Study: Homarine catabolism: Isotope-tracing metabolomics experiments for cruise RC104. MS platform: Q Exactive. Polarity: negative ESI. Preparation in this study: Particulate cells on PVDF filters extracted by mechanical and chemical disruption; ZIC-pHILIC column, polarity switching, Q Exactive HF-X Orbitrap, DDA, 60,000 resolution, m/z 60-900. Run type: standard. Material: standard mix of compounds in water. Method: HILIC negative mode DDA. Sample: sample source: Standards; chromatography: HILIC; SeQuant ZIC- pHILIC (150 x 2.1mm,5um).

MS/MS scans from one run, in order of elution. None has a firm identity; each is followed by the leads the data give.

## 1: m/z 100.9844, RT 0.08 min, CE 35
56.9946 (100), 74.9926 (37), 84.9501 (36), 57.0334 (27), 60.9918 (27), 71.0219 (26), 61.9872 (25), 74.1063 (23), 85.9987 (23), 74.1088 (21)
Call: Neutral losses: CO2 to 56.9946. Formula: undetermined. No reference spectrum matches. The spectrum may be mixed.

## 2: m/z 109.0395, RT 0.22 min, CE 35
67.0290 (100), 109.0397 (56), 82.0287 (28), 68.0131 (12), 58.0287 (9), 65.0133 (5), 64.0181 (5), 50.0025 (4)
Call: Neutral losses: HCN to 82.0287, C2H2O to 67.0290. Low-mass fragments fit 82.0287 C4H4NO-, 68.0131 C3H2NO-, 67.0290 C3H3N2-. Formula: undetermined. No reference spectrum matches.

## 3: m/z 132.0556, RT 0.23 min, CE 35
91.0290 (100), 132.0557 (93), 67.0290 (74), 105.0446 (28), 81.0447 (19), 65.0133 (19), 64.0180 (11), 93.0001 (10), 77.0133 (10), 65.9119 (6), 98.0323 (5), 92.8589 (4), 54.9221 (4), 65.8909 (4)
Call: Neutral losses: HCN to 105.0446. Low-mass fragments fit 105.0446 C6H5N2-, 91.0290 C5H3N2-. Formula: undetermined. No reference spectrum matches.
